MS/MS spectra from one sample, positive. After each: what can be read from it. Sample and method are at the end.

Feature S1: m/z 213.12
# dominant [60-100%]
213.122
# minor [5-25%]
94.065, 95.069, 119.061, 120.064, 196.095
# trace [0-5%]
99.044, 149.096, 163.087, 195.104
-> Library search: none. No confident formula. RT 245 s.

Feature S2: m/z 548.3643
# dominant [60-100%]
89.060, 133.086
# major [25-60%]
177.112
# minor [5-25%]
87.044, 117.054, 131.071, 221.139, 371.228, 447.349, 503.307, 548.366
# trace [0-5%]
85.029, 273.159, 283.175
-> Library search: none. No confident formula. By mass alone: 133.086 C6H13O3+, 131.071 C6H11O3+, 117.054 C5H9O3+, 89.060 C4H9O2+, 87.044 C4H7O2+. Possible markers: 133.086 (polyethylene glycol unit), 89.060 (polyethylene glycol unit). RT 256 s.

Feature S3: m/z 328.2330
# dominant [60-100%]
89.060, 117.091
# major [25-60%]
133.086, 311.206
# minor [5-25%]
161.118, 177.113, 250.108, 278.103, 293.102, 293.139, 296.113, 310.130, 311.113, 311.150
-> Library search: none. No confident formula. By mass alone: 117.091 C6H13O2+, 89.060 C4H9O2+. Possible markers: 89.060 (polyethylene glycol unit). RT 254 s.

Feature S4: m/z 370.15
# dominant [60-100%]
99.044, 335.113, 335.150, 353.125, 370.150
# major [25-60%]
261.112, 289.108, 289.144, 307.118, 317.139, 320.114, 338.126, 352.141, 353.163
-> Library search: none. No confident formula. By mass alone: 99.044 C5H7O2+. RT 247 s.

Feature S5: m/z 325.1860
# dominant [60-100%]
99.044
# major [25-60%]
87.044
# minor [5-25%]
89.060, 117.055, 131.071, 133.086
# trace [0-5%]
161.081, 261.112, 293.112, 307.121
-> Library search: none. No confident formula. By mass alone: 133.086 C6H13O3+, 131.071 C6H11O3+, 117.055 C5H9O3+, 99.044 C5H7O2+, 89.060 C4H9O2+, 87.044 C4H7O2+. Possible markers: 89.060 (polyethylene glycol unit). RT 249 s.

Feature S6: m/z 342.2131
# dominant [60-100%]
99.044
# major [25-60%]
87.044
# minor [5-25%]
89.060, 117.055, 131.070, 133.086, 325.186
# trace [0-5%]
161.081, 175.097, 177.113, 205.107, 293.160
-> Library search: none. No confident formula. By mass alone: 133.086 C6H13O3+, 131.070 C6H11O3+, 117.055 C5H9O3+, 99.044 C5H7O2+, 89.060 C4H9O2+, 87.044 C4H7O2+. Possible markers: 89.060 (polyethylene glycol unit). RT 250 s.

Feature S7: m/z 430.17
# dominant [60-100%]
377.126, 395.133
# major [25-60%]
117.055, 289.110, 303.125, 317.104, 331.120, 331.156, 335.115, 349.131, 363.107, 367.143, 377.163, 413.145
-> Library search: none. No confident formula. By mass alone: 117.055 C5H9O3+. RT 250 s.

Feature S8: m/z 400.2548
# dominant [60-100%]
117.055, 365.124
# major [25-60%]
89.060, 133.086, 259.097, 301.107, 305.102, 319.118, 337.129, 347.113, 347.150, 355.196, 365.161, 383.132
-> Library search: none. No confident formula. By mass alone: 133.086 C6H13O3+, 117.055 C5H9O3+, 89.060 C4H9O2+. Possible markers: 133.086 (polyethylene glycol unit), 89.060 (polyethylene glycol unit). RT 245 s.

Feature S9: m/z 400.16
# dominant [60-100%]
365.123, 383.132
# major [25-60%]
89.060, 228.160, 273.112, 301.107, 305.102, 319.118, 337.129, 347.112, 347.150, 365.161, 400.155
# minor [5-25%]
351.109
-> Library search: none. No confident formula. By mass alone: 89.060 C4H9O2+. Possible markers: 89.060 (polyethylene glycol unit). RT 253 s.

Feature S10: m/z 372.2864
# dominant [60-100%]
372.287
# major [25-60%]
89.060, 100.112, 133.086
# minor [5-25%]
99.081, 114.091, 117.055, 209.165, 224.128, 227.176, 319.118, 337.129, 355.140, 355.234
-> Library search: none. No confident formula. By mass alone: 133.086 C6H13O3+, 117.055 C5H9O3+, 114.091 C6H12NO+, 100.112 C6H14N+, 99.081 C6H11O+, 89.060 C4H9O2+. Possible markers: 133.086 (polyethylene glycol unit), 89.060 (polyethylene glycol unit). RT 248 s.

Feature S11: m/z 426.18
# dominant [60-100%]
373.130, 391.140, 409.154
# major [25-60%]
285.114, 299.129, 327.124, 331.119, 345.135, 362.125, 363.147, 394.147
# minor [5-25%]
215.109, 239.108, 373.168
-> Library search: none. No confident formula. RT 259 s.

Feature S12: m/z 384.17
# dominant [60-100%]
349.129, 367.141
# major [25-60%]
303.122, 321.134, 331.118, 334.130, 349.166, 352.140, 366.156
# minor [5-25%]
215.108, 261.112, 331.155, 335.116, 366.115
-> Likely metal adduct ion. RT 257 s.

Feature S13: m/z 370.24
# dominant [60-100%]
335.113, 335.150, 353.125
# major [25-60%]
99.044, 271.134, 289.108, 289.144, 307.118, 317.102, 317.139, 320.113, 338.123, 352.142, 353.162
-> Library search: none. No confident formula. By mass alone: 99.044 C5H7O2+. RT 251 s.

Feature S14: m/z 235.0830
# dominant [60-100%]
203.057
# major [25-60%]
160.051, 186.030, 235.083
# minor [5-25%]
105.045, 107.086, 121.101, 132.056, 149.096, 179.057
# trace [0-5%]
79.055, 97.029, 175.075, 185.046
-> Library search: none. No confident formula. By mass alone: 132.056 C7H6N3+, 105.045 C6H5N2+. RT 258 s.

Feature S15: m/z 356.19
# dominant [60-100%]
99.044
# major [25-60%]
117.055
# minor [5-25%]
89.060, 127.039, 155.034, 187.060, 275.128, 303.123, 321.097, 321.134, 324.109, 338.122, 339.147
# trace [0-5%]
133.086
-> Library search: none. No confident formula. By mass alone: 155.034 C7H7O4+, 127.039 C6H7O3+, 117.055 C5H9O3+, 99.044 C5H7O2+, 89.060 C4H9O2+. RT 253 s.

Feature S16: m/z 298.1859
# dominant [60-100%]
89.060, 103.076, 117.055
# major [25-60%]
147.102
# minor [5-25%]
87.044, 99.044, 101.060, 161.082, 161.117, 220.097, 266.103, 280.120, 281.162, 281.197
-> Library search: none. No confident formula. By mass alone: 161.117 C8H17O3+, 147.102 C7H15O3+, 103.076 C5H11O2+, 89.060 C4H9O2+, 87.044 C4H7O2+. Possible markers: 89.060 (polyethylene glycol unit). RT 257 s.

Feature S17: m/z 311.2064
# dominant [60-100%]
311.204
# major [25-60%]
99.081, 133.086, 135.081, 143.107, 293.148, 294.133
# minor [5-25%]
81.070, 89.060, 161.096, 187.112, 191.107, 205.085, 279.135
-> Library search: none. No confident formula. By mass alone: 133.086 C6H13O3+, 99.081 C6H11O+, 89.060 C4H9O2+, 81.070 C6H9+. Possible markers: 133.086 (polyethylene glycol unit), 89.060 (polyethylene glycol unit). RT 249 s.

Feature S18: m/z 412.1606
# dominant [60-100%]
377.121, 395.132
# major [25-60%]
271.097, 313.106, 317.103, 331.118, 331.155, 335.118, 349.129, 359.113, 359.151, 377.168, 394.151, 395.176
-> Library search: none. No confident formula. RT 248 s.

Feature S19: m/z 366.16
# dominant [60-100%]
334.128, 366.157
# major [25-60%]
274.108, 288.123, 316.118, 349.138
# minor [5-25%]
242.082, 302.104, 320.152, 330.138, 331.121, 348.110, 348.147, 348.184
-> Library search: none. No confident formula. RT 253 s.

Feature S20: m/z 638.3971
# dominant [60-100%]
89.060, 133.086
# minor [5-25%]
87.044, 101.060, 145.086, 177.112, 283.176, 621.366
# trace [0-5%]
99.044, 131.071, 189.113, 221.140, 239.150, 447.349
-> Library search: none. No confident formula. By mass alone: 145.086 C7H13O3+, 133.086 C6H13O3+, 101.060 C5H9O2+, 89.060 C4H9O2+, 87.044 C4H7O2+. Possible markers: 133.086 (polyethylene glycol unit), 89.060 (polyethylene glycol unit). RT 261 s.

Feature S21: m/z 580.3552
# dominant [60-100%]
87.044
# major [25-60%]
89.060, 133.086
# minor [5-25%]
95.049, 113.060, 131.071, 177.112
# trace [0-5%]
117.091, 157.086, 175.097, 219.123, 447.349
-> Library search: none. No confident formula. By mass alone: 133.086 C6H13O3+, 131.071 C6H11O3+, 113.060 C6H9O2+, 95.049 C6H7O+, 89.060 C4H9O2+, 87.044 C4H7O2+. Possible markers: 133.086 (polyethylene glycol unit), 89.060 (polyethylene glycol unit). RT 252 s.

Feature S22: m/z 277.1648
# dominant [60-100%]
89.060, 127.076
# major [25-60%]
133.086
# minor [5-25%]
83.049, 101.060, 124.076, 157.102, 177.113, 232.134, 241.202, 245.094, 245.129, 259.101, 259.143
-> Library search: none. No confident formula. By mass alone: 133.086 C6H13O3+, 127.076 C7H11O2+, 124.076 C7H10NO+, 101.060 C5H9O2+, 89.060 C4H9O2+, 83.049 C5H7O+. Possible markers: 133.086 (polyethylene glycol unit), 89.060 (polyethylene glycol unit). RT 248 s.

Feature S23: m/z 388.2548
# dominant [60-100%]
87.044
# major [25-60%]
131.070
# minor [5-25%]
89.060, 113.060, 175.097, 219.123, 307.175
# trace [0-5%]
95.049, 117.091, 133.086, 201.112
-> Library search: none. No confident formula. By mass alone: 131.070 C6H11O3+, 113.060 C6H9O2+, 89.060 C4H9O2+, 87.044 C4H7O2+. RT 258 s.

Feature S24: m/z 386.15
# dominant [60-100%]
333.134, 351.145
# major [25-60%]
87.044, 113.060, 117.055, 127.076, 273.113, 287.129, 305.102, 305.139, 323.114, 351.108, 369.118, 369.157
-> Reads as calcium adduct ion (CaC16H28NO7+). RT 255 s.

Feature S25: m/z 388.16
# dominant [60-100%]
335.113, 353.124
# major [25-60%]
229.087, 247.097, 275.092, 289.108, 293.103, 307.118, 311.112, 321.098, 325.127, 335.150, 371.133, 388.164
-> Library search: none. No confident formula. RT 247 s.

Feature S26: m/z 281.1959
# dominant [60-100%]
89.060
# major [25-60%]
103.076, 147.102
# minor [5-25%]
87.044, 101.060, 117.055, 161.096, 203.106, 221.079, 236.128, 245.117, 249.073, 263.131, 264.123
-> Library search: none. No confident formula. By mass alone: 147.102 C7H15O3+, 103.076 C5H11O2+, 89.060 C4H9O2+. Possible markers: 89.060 (polyethylene glycol unit). RT 256 s.

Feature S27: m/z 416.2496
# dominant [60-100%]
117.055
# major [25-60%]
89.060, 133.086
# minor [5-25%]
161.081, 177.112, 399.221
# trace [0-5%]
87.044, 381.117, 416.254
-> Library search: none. No confident formula. By mass alone: 161.081 C7H13O4+, 133.086 C6H13O3+, 117.055 C5H9O3+, 89.060 C4H9O2+. Possible markers: 133.086 (polyethylene glycol unit), 89.060 (polyethylene glycol unit). RT 261 s.

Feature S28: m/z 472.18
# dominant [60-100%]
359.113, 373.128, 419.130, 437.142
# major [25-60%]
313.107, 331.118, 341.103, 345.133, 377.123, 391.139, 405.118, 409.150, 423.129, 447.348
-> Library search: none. No confident formula. RT 255 s.

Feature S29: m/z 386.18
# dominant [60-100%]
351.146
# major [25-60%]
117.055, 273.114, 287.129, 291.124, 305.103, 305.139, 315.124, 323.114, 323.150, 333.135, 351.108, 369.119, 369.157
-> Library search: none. No confident formula. By mass alone: 117.055 C5H9O3+. RT 253 s.

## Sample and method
Source given for the study: environmental samples
Mass spectrometer: Q Exactive
Run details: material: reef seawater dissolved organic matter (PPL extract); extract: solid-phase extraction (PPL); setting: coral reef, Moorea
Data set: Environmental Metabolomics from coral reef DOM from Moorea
